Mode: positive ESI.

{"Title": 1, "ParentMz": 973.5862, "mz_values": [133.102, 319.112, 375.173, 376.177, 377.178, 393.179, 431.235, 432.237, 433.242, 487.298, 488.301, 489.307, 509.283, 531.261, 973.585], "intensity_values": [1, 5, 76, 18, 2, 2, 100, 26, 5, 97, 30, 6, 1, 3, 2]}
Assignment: Likely formula C29H43O4P ([2M+H]+, ion C58H87O8P2+). Another ion of the same compound would help confirm this. (p = 0.76). RT 7.5 min.

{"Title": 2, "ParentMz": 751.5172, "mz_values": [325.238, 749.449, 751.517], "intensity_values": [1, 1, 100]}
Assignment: Best ion formula, uncertain: C37H76NaO13+. Another ion of the same compound would help confirm this. RT 7.0 min.

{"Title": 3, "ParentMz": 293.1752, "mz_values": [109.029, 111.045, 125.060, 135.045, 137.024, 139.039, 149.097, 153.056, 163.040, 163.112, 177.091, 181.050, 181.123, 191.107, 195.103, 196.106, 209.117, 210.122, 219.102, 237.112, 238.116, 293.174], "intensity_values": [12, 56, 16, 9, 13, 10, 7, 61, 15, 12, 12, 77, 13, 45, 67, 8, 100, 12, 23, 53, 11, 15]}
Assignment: Likely formula C17H24O4 ([M+H]+, ion C17H25O4+). (p = 0.80). RT 6.6 min.
Fragment ions: 293.174 precursor; 237.112 C13H17O4+ (loss of C4H8); 219.102 C13H15O3+ (loss of C4H10O); 209.117 C12H17O3+ (loss of C5H8O); 195.103 C11H15O3+ (loss of C6H10O); 191.107 C12H15O2+; 181.123 C11H17O2+; 181.050 C9H9O4+; 177.091 C11H13O2+; 163.112 C11H15O+; 163.040 C9H7O3+; 153.056 C8H9O3+; 149.097 C10H13O+; 139.039 C7H7O3+; 137.024 C7H5O3+; 135.045 C8H7O2+; 125.060 C7H9O2+; 111.045 C6H7O2+; 109.029 C6H5O2+

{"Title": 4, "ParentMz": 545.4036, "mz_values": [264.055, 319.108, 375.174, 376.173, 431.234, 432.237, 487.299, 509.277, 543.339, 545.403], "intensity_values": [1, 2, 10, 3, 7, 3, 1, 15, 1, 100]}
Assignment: Best ion formula, uncertain: C28H58NaO8+. Another ion of the same compound would help confirm this. RT 7.4 min.

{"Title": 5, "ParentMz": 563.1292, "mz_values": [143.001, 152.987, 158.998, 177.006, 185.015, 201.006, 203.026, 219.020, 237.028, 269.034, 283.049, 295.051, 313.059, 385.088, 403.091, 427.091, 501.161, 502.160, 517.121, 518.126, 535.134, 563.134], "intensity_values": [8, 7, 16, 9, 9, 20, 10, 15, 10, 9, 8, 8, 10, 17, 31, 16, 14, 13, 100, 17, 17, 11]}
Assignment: Mass differences fit CO to 535.134, CH2O2 to 517.121. No formula scored well. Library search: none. RT 2.6 min.

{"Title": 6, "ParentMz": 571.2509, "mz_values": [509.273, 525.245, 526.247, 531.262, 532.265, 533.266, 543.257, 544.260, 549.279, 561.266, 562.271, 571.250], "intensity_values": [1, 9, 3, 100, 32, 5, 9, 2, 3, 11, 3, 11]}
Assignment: Candidate ion formulas, none certain: C29H40NaO10+ (62% of fragment height). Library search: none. RT 7.5 min.

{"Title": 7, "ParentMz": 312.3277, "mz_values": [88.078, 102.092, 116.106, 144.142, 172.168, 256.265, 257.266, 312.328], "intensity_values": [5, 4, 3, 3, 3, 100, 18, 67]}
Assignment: Likely formula C20H41NO ([M+H]+, ion C20H42NO+). (p = 0.99). RT 8.6 min.
Structure candidates for C20H41NO [M+H]+, most likely first: Palmitamide, N-isobutyl-, CCCCCCCCCCCCCCCC(=O)NCC(C)C: 0.09; N-butylhexadecanamide, CCCCCCCCCCCCCCCC(=O)NCCCC: 0.08; other: 0.83
Fragment ions: 312.328 precursor; 256.265 C16H34NO+ (loss of C4H8)

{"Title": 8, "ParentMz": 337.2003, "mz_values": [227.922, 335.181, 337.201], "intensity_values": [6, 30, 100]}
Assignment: Composition C17H30NaO5+; not identified further. Another ion of the same compound would help confirm this. RT 4.2 min.

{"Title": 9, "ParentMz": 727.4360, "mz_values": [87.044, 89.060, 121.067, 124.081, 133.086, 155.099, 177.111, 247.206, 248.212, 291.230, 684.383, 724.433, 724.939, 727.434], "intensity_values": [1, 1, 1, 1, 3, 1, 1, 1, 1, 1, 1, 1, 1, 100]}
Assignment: Low-mass fragments fit 89.060 C4H9O2+, 87.044 C4H7O2+. No formula scored well. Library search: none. RT 6.7 min.

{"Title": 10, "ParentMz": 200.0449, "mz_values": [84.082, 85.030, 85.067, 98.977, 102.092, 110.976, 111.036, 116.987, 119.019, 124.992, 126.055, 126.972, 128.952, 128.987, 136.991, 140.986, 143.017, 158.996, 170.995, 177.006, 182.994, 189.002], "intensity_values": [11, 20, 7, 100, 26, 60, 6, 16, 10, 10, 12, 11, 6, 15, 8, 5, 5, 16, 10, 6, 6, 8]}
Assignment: Likely calcium adduct ion: CaC4H13N2O3Na+. (p = 0.69). RT 0.2 min.

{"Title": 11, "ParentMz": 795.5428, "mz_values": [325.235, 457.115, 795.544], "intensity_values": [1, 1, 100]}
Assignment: Best ion formula, uncertain: C41H77O14+. The selected precursor is its M+2 isotope peak. RT 7.0 min.

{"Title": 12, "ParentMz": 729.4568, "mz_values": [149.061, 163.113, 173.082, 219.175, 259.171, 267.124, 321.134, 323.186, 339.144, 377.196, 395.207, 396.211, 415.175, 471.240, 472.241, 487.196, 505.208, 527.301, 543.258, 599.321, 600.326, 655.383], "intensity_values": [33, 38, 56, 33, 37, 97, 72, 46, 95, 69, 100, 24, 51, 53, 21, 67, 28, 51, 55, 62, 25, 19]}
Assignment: Candidate ion formulas, none certain: C42H65O10+ (100% of fragment height). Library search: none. RT 7.9 min.

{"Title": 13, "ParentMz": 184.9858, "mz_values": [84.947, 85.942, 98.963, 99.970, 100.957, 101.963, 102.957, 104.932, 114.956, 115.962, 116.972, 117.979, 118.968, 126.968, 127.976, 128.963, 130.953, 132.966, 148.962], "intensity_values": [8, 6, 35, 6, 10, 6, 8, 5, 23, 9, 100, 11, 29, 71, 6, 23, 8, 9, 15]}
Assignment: Reads as inorganic or metal-containing ion. (p = 0.80). RT 10.3 min.

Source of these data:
MS platform: maXis
Study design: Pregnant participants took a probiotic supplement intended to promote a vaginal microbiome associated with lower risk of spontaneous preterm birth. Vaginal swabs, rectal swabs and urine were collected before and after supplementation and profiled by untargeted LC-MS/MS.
This injection: method: C18 RP-UHPLC, positive, Bruker maXis Impact; run type: blank
Dataset: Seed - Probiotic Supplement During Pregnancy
